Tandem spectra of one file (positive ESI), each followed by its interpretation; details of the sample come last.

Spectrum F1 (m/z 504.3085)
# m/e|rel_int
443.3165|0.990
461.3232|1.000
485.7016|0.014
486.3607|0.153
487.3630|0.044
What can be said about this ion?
Ion formula probably C23H48NNaO7P+. This scan alone may not settle the call. Some main peaks are unassigned, so the spectrum may be mixed. RT 9.6 min.

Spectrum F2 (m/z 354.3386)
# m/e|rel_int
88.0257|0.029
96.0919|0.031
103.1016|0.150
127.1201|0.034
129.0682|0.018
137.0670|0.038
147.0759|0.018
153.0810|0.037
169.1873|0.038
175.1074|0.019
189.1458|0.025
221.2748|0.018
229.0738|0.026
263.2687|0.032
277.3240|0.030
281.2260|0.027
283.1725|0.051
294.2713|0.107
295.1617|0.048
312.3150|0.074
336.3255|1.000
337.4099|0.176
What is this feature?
Ion formula probably C22H44NO2+. This scan alone may not settle the call. RT 9.3 min.

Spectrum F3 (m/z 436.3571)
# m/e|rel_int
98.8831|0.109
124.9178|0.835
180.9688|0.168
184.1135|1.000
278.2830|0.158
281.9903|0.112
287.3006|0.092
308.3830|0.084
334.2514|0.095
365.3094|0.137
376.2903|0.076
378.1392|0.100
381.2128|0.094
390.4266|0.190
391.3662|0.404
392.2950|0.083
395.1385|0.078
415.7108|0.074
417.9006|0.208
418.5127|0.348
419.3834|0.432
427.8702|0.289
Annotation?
Ion formula probably C23H51NO4P+. This scan alone may not settle the call. Some main peaks are unassigned, so the spectrum may be mixed. RT 9.5 min.

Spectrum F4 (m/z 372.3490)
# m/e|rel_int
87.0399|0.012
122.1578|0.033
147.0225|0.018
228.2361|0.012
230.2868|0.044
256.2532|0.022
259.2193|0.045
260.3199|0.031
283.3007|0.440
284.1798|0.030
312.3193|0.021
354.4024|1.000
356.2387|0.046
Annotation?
Ion formula probably C22H46NO3+. Some main peaks are unassigned, so the spectrum may be mixed. RT 8.9 min.

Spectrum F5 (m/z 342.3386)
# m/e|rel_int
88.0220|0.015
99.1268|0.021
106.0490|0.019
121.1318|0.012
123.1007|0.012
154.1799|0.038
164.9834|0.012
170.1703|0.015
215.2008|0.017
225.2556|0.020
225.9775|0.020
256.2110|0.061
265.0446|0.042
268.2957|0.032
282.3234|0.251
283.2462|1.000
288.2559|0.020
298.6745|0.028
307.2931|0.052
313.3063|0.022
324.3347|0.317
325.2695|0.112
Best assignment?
Ion formula probably C21H44NO2+. This scan alone may not settle the call. Some main peaks are unassigned, so the spectrum may be mixed. RT 9.0 min.

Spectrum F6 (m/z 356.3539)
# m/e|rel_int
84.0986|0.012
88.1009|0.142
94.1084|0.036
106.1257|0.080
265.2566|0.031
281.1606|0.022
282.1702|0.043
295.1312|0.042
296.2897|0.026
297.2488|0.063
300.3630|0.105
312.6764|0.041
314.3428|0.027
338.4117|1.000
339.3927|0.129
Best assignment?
Ion formula C22H46NO2+; adduct and structure open. Some main peaks are unassigned, so the spectrum may be mixed. RT 9.2 min.

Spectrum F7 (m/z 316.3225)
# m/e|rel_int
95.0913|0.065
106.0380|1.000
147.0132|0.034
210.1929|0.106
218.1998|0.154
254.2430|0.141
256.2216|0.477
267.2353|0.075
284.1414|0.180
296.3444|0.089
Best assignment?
Ion formula probably C19H42NO2+. Some main peaks are unassigned, so the spectrum may be mixed. RT 9.7 min.

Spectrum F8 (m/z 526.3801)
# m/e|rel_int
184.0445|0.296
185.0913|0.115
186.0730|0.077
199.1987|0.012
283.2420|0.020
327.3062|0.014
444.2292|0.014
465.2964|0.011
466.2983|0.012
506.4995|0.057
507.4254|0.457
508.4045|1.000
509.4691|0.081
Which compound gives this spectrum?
Ion formula probably C26H55NO7P+. What was isolated is the M+2 isotope of that ion. RT 9.4 min.

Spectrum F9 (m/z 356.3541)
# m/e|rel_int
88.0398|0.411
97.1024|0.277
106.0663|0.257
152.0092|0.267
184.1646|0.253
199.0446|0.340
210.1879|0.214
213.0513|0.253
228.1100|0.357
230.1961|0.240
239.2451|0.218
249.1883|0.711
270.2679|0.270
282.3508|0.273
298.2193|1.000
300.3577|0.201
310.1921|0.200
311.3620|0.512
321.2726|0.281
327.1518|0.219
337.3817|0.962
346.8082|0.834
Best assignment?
Ion formula probably C22H46NO2+. Some main peaks are unassigned, so the spectrum may be mixed. RT 8.7 min.

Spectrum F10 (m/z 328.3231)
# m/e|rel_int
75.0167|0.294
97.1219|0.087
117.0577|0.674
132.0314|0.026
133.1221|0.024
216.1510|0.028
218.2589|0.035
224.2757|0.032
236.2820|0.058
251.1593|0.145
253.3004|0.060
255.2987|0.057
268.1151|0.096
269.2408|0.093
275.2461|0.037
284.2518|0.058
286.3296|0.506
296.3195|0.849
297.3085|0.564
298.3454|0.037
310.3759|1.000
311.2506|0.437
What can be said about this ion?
Ion formula probably C20H42NO2+. This scan alone may not settle the call. Some main peaks are unassigned, so the spectrum may be mixed. RT 9.1 min.

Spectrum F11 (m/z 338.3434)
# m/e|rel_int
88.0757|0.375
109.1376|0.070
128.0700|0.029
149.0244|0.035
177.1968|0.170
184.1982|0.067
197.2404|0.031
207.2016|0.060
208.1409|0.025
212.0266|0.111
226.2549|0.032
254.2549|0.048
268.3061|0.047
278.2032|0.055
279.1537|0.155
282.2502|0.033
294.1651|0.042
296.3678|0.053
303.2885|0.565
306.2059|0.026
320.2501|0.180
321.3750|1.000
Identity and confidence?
Ion formula probably C22H44NO+. This scan alone may not settle the call. Some main peaks are unassigned, so the spectrum may be mixed. RT 9.1 min.

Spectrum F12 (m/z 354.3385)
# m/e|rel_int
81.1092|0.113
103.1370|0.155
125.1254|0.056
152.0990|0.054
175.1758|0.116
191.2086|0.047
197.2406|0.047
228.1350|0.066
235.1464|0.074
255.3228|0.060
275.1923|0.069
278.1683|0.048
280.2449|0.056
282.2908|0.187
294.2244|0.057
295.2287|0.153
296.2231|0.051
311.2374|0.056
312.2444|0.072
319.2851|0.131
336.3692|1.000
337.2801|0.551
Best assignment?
Ion formula probably C22H44NO2+. Some main peaks are unassigned, so the spectrum may be mixed. RT 8.8 min.

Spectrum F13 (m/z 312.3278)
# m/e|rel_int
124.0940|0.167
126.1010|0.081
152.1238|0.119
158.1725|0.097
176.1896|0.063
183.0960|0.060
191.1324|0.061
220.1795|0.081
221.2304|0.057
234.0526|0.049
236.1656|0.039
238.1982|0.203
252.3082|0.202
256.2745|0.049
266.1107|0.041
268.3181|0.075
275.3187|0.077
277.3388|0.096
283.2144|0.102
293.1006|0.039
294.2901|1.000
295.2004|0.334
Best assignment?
Ion formula probably C20H42NO+. This scan alone may not settle the call. Some main peaks are unassigned, so the spectrum may be mixed. RT 9.5 min.

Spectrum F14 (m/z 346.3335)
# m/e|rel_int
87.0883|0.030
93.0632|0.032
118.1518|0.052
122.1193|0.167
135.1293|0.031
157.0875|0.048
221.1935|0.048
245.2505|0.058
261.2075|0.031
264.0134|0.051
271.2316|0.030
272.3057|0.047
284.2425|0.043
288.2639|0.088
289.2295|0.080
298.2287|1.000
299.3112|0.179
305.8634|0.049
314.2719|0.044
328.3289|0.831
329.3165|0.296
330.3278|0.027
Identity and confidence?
Ion formula probably C20H44NO3+. This scan alone may not settle the call. Some main peaks are unassigned, so the spectrum may be mixed. RT 8.9 min.

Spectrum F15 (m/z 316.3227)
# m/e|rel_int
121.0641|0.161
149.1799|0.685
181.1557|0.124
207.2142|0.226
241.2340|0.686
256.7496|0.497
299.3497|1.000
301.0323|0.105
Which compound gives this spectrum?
Ion formula probably C19H42NO2+. Some main peaks are unassigned, so the spectrum may be mixed. RT 8.9 min.

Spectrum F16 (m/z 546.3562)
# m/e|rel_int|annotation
104.1076|0.541|C5H14NO+
121.0652|0.015|
133.0867|0.070|
146.9826|0.077|C2H5NaO4P+
165.0924|0.026|
177.1138|0.016|
247.2077|0.027|
291.2333|0.046|C19H31O2+
341.3062|0.038|
487.2822|1.000|C23H45NaO7P+ (C3H9N lost)
546.3558|0.105|precursor
Best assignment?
Likely the lipid LPC 18:0 (C26H54NO7P, [M+Na]+). Confidence 0.70. RT 9.3 min.

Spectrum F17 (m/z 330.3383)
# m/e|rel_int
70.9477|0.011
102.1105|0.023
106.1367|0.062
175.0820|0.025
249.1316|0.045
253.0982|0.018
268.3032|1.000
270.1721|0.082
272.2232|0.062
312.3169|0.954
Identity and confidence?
Ion formula probably C20H44NO2+. Some main peaks are unassigned, so the spectrum may be mixed. RT 9.4 min.

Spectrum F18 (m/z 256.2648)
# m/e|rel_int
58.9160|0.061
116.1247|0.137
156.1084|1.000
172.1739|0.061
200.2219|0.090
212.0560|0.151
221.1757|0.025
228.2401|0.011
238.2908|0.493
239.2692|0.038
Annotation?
Ion formula probably C16H34NO+. This scan alone may not settle the call. Some main peaks are unassigned, so the spectrum may be mixed. RT 9.5 min.

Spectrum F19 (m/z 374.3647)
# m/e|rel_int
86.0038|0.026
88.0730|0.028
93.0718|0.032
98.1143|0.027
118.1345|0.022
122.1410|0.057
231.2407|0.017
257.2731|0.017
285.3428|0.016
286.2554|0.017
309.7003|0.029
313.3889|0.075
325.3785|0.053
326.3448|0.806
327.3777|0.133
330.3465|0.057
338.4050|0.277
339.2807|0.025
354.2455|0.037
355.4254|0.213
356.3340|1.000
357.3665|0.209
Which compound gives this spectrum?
Ion formula probably C22H48NO3+. Some main peaks are unassigned, so the spectrum may be mixed. RT 9.6 min.

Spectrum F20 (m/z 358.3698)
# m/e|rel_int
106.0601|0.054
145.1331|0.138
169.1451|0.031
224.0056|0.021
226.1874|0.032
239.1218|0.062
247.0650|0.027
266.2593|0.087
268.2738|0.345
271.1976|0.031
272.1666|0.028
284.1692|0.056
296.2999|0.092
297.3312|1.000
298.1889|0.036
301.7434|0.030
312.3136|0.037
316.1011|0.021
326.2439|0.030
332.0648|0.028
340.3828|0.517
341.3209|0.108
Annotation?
Ion formula probably C22H48NO2+. RT 9.2 min.

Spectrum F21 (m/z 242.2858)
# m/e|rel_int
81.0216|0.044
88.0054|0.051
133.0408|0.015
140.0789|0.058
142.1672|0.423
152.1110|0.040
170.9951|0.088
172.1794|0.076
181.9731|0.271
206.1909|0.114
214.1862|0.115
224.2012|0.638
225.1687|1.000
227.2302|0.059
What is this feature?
Ion formula C16H36N+; adduct and structure open. This scan alone may not settle the call. Some main peaks are unassigned, so the spectrum may be mixed. RT 9.0 min.

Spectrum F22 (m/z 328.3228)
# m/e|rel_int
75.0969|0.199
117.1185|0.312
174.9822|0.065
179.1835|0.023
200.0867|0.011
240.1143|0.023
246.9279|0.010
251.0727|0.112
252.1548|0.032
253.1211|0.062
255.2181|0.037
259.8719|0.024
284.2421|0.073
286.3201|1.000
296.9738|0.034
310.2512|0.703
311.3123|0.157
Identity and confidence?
Ion formula probably C20H42NO2+. Some main peaks are unassigned, so the spectrum may be mixed. RT 9.7 min.

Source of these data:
Species: Homo sapiens
MS platform: LTQ Orbitrap Velos
Sample metadata: material: cells; strain: HEK293T; time: 48 h; treatment: viral protein NSP11 plasmid
Project: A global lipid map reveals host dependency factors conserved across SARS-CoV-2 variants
